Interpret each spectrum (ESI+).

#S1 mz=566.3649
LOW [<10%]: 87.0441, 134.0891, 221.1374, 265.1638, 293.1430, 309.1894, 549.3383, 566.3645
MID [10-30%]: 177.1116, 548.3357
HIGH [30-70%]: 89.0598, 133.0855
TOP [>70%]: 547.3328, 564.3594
By mass alone: 133.0855 C6H13O3+, 89.0598 C4H9O2+. Possible markers: 133.0855 (polyethylene glycol unit), 89.0598 (polyethylene glycol unit). Retention time: 174 s.

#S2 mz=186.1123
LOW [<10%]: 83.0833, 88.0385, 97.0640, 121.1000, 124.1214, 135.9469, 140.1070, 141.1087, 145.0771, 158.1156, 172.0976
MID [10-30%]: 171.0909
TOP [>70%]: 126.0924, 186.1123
Likely formula C9H15NO3 ([M+H]+, ion C9H16NO3+). Retention time: 161 s.

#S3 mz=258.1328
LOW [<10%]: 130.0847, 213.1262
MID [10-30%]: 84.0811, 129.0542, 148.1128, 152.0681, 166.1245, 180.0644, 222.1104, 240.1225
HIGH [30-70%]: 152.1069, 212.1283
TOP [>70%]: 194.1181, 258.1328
Best ion formula, uncertain: C12H20NO5+. Another ion of the same compound would help confirm this. Retention time: 178 s.
Assigned peaks: 84.0811 = C5H10N+ (loss of C7H10O5); 129.0542 = C6H9O3+ (loss of C6H11NO2); 152.1069 = C9H14NO+ (loss of C3H6O4); 180.0644 = C9H10NO3+ (loss of C3H10O2); 212.1283 = C11H18NO3+ (loss of CH2O2); 240.1225 = C12H18NO4+ (loss of H2O); 258.1328 = precursor

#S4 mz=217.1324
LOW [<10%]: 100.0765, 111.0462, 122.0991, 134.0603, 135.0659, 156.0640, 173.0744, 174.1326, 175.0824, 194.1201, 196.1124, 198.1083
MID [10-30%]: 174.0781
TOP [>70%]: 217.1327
Best ion formula, uncertain: C13H17N2O+. This scan alone may not settle the call. Retention time: 167 s.
Assigned peaks: 134.0603 = C8H8NO+ (loss of C5H9N); 174.0781 = C10H10N2O+•; 217.1327 = precursor

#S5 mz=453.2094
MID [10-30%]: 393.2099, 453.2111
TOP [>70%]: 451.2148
Composition C18H38KO10+; not identified further. Another ion of the same compound would help confirm this. Much of the strong signal is not assigned to this ion. Retention time: 159 s.

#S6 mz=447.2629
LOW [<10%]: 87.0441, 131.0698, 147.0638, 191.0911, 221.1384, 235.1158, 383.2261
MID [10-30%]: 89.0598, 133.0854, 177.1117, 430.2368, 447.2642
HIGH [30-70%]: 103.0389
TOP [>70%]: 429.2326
By mass alone: 103.0389 C4H7O3+, 89.0598 C4H9O2+, 87.0441 C4H7O2+. Possible markers: 89.0598 (polyethylene glycol unit). Retention time: 159 s.

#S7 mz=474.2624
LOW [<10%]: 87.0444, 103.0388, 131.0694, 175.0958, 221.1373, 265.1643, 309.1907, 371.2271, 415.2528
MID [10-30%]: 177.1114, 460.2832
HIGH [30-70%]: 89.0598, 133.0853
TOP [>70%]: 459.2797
By mass alone: 103.0388 C4H7O3+, 89.0598 C4H9O2+. Possible markers: 89.0598 (polyethylene glycol unit). Retention time: 165 s.

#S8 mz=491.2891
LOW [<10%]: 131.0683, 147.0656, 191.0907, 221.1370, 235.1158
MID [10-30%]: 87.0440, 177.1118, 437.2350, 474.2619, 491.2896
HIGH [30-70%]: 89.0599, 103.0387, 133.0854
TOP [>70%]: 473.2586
By mass alone: 103.0387 C4H7O3+, 89.0599 C4H9O2+, 87.0440 C4H7O2+. Possible markers: 89.0599 (polyethylene glycol unit). Retention time: 166 s.

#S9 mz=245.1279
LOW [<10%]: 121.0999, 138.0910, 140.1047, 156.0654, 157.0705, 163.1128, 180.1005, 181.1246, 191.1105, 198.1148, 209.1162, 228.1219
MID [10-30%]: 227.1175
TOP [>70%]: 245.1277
Likely formula C14H16N2O2 ([M+H]+, ion C14H17N2O2+). Retention time: 160 s.
Assigned peaks: 121.0999 = C9H13+ (loss of C5H4N2O2); 138.0910 = C8H12NO+ (loss of C6H5NO); 180.1005 = C10H14NO2+ (loss of C4H3N); 198.1148 = C13H14N2+•; 227.1175 = C14H15N2O+ (loss of H2O); 245.1277 = precursor

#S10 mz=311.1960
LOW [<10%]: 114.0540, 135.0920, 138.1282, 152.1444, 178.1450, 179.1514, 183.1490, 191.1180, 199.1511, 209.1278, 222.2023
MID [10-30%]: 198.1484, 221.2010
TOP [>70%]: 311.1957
Tentative formulas, best first: C16H27N2O4+ (71% of fragment height). The first would be C16H26N2O4 as [M+H]+. Under C16H27N2O4+: main product ions: 221.2010 C14H25N2+, 209.1278 C11H17N2O2+, 198.1484 C11H20NO2+, 191.1180 C11H15N2O+, 138.1282 C9H16N+, 135.0920 C8H11N2+, 114.0540 C5H8NO2+. Retention time: 167 s.

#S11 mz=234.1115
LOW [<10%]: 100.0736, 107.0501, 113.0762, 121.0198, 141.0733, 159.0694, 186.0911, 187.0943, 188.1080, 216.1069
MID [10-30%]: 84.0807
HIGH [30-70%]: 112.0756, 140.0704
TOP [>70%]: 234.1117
Best ion formula, uncertain: C13H16NO3+. Retention time: 175 s.
Assigned peaks: 84.0807 = C5H10N+ (loss of C8H6O3); 112.0756 = C6H10NO+ (loss of C7H6O2); 140.0704 = C7H10NO2+ (loss of C6H6O); 234.1117 = precursor
Chance of each structure for C13H15NO3 [M+H]+: 1-(2-phenoxyethyl)piperidine-2,6-dione, O=C1CCCC(=O)N1CCOc1ccccc1, p=0.17; something else, p=0.83

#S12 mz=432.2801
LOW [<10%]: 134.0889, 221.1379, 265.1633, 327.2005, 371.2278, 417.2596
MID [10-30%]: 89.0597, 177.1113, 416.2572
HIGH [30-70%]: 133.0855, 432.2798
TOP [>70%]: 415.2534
Likely Nonaethylene glycol, OCCOCCOCCOCCOCCOCCOCCOCCOCCO (C18H38O10, [M+NH4]+). Class: Organooxygen compounds. Retention time: 159 s.
Assigned peaks: 89.0597 = C4H9O2+ (piece *CCOCCO); 133.0855 = C6H13O3+ (piece *CCOCCOCCO); 177.1113 = C8H17O4+ (piece *CCOCCOCCOCCO); 221.1379 = C10H21O5+ (piece *CCOCCOCCOCCOCCO); 415.2534 = C18H39O10+ (loss of NH3); 432.2798 = precursor
Chance of each structure for C18H38O10 [M+NH4]+: Nonaethylene glycol, OCCOCCOCCOCCOCCOCCOCCOCCOCCO, p=0.87; something else, p=0.13

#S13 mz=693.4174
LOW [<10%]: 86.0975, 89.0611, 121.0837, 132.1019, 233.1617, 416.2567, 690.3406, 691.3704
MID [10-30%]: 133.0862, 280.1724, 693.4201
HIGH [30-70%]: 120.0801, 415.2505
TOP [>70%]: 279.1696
By mass alone: 133.0862 C6H13O3+, 120.0801 C8H10N+. Possible markers: 120.0801 (phenylalanine immonium). Retention time: 159 s.

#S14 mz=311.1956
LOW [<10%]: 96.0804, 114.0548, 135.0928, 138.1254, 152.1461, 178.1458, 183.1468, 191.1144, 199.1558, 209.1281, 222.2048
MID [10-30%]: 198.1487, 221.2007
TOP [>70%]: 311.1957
By mass alone: 114.0548 C5H8NO2+. Tentative formulas, best first: C16H27N2O4+ (61% of fragment height). Retention time: 168 s.

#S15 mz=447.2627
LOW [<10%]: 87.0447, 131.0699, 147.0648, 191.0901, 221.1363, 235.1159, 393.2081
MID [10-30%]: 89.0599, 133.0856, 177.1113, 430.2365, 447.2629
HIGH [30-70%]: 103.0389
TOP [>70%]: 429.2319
By mass alone: 133.0856 C6H13O3+, 131.0699 C6H11O3+, 103.0389 C4H7O3+, 89.0599 C4H9O2+. Possible markers: 133.0856 (polyethylene glycol unit), 89.0599 (polyethylene glycol unit). Retention time: 159 s.

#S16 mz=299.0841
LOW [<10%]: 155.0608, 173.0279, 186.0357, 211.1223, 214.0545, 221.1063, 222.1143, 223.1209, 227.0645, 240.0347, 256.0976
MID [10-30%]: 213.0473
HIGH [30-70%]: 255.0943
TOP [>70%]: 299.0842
Best ion formula, uncertain: C16H15N2O2S+. Retention time: 166 s.
Assigned peaks: 186.0357 = C11H8NS+ (loss of C5H7NO2); 211.1223 = C14H15N2+ (loss of C2O2S); 213.0473 = C12H9N2S+ (loss of C4H6O2); 214.0545 = C12H10N2S+•; 221.1063 = C15H13N2+ (loss of CH2O2S); 222.1143 = C15H14N2+•; 255.0943 = C15H15N2S+ (loss of CO2); 299.0842 = precursor

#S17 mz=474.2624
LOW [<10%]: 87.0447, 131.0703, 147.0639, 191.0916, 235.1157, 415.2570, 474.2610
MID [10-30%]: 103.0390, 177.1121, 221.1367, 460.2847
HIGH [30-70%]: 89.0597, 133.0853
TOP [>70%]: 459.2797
By mass alone: 103.0390 C4H7O3+, 89.0597 C4H9O2+. Possible markers: 89.0597 (polyethylene glycol unit). Retention time: 167 s.

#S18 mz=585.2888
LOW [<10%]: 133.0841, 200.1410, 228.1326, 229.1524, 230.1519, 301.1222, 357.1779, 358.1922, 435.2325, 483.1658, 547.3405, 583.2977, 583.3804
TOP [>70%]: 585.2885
No confident match or formula. Retention time: 174 s.

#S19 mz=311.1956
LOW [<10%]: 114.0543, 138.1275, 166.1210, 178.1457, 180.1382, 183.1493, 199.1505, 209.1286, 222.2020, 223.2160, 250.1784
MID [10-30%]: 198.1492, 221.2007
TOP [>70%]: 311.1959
Tentative formulas, best first: C16H27N2O4+ (72% of fragment height). The first would be C16H26N2O4 as [M+H]+. Under C16H27N2O4+: fragments: 250.1784 C15H24NO2+, 223.2160 C14H27N2+, 221.2007 C14H25N2+, 209.1286 C11H17N2O2+, 198.1492 C11H20NO2+, 183.1493 C10H19N2O+, 180.1382 C11H18NO+, 138.1275 C9H16N+, 114.0543 C5H8NO2+. Retention time: 167 s.

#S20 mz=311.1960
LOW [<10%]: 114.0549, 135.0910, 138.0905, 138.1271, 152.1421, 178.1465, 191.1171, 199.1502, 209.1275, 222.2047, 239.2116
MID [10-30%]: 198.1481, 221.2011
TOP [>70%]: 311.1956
Tentative formulas, best first: C16H27N2O4+ (81% of fragment height). The first would be C16H26N2O4 as [M+H]+. Under C16H27N2O4+: main product ions: 239.2116 C14H27N2O+, 221.2011 C14H25N2+, 209.1275 C11H17N2O2+, 198.1481 C11H20NO2+, 138.1271 C9H16N+, 135.0910 C8H11N2+, 114.0549 C5H8NO2+. Retention time: 172 s.

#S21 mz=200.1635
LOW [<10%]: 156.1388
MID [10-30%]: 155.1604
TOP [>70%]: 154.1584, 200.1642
Mass differences fit CH2O2 to 154.1584. By mass alone: 154.1584 C10H20N+. Tentative formulas, best first: C11H22NO2+ (45% of fragment height). Retention time: 169 s.

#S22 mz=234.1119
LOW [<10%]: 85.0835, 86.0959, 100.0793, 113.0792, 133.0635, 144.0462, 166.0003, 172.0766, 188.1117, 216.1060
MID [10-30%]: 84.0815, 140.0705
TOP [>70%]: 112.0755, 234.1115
Best ion formula, uncertain: C13H16NO3+. This scan alone may not settle the call. Retention time: 177 s.
Assigned peaks: 84.0815 = C5H10N+ (loss of C8H6O3); 112.0755 = C6H10NO+ (loss of C7H6O2); 133.0635 = C9H9O+ (loss of C4H7NO2); 140.0705 = C7H10NO2+ (loss of C6H6O); 234.1115 = precursor
Chance of each structure for C13H15NO3 [M+H]+: 1-(2-phenoxyethyl)piperidine-2,6-dione, O=C1CCCC(=O)N1CCOc1ccccc1, p=0.12; something else, p=0.88

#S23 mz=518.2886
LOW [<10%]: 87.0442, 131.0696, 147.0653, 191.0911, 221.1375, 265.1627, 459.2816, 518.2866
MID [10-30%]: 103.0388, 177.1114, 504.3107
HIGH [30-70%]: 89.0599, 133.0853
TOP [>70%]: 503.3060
By mass alone: 103.0388 C4H7O3+, 89.0599 C4H9O2+, 87.0442 C4H7O2+. Possible markers: 89.0599 (polyethylene glycol unit). Retention time: 172 s.

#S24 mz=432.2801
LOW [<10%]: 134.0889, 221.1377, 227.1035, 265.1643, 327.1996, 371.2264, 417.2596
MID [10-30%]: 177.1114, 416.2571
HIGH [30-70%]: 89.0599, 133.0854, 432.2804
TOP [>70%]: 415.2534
Likely Nonaethylene glycol, OCCOCCOCCOCCOCCOCCOCCOCCOCCO (C18H38O10, [M+NH4]+). Class: Organooxygen compounds. Retention time: 158 s.
Assigned peaks: 89.0599 = C4H9O2+ (piece *CCOCCO); 133.0854 = C6H13O3+ (piece *CCOCCOCCO); 177.1114 = C8H17O4+ (piece *CCOCCOCCOCCO); 221.1377 = C10H21O5+ (piece *CCOCCOCCOCCOCCO); 415.2534 = C18H39O10+ (loss of NH3); 432.2804 = precursor
Chance of each structure for C18H38O10 [M+NH4]+: Nonaethylene glycol, OCCOCCOCCOCCOCCOCCOCCOCCOCCO, p=0.87; something else, p=0.13

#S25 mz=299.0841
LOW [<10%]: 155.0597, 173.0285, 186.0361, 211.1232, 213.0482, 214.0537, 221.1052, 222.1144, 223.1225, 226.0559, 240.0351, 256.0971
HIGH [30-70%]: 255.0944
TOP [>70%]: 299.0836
Best ion formula, uncertain: C16H15N2O2S+. Retention time: 167 s.
Assigned peaks: 155.0597 = C10H7N2+ (loss of C6H8O2S); 186.0361 = C11H8NS+ (loss of C5H7NO2); 211.1232 = C14H15N2+ (loss of C2O2S); 213.0482 = C12H9N2S+ (loss of C4H6O2); 223.1225 = C15H15N2+ (loss of CO2S); 255.0944 = C15H15N2S+ (loss of CO2); 299.0836 = precursor

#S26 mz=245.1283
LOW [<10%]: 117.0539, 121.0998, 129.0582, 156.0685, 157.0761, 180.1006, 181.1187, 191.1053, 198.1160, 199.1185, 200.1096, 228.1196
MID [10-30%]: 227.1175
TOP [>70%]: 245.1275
Likely formula C14H16N2O2 ([M+H]+, ion C14H17N2O2+). Retention time: 161 s.
Assigned peaks: 121.0998 = C9H13+ (loss of C5H4N2O2); 180.1006 = C10H14NO2+ (loss of C4H3N); 191.1053 = C12H15O2+ (loss of C2H2N2); 227.1175 = C14H15N2O+ (loss of H2O); 245.1275 = precursor

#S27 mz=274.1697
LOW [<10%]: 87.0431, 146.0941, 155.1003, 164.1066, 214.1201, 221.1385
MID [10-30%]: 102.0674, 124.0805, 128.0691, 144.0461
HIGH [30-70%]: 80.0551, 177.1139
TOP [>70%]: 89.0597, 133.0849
Not annotated. Retention time: 174 s.

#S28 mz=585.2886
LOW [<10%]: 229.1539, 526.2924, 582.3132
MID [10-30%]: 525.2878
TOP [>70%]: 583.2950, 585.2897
Best ion formula, uncertain: C24H50KO13+. This scan alone may not settle the call. Retention time: 175 s.

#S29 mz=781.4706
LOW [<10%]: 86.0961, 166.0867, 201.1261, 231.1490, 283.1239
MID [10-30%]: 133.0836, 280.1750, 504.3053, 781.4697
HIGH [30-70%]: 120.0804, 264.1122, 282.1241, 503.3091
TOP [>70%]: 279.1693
By mass alone: 120.0804 C8H10N+, 86.0961 C5H12N+. Possible markers: 120.0804 (phenylalanine immonium). Retention time: 170 s.

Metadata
Sample origin: Homo sapiens
Instrument: maXis
Study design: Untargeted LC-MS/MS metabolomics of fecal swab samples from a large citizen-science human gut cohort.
Material: feces
Clinical group: unhealthy (not otherwise specified)
Extract: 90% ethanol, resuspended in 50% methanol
Project: AmericanGut3K dataset
